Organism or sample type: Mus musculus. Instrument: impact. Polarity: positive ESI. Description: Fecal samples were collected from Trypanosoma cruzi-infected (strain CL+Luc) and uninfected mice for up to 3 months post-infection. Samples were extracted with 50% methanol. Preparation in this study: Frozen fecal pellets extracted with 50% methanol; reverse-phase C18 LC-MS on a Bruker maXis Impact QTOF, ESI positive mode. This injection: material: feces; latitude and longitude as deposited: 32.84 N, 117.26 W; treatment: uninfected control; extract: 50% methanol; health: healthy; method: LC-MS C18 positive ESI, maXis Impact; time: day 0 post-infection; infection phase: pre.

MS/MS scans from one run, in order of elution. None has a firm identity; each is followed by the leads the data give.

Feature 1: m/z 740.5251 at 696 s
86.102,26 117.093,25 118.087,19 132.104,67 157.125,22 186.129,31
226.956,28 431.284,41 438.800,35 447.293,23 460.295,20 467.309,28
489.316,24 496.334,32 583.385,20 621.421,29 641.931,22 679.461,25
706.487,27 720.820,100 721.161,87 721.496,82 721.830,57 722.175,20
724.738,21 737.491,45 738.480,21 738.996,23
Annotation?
Small ions: 132.104 C6H14NO2+, 118.087 C5H12NO2+, 117.093 C6H13O2+.

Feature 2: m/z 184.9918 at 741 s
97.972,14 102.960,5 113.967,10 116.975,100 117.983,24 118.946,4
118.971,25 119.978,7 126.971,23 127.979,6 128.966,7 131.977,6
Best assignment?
Reads as inorganic or metal-containing ion. (p = 0.80)

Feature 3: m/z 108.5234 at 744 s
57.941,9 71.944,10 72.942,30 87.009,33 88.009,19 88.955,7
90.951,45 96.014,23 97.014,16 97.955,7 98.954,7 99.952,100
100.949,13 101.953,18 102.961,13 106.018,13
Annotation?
Reads as inorganic or metal-containing ion. (p = 0.80)

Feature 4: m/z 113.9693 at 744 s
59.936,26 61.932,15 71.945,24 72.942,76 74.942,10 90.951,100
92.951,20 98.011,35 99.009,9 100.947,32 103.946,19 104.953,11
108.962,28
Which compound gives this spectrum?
Reads as inorganic or metal-containing ion. (p = 0.80)
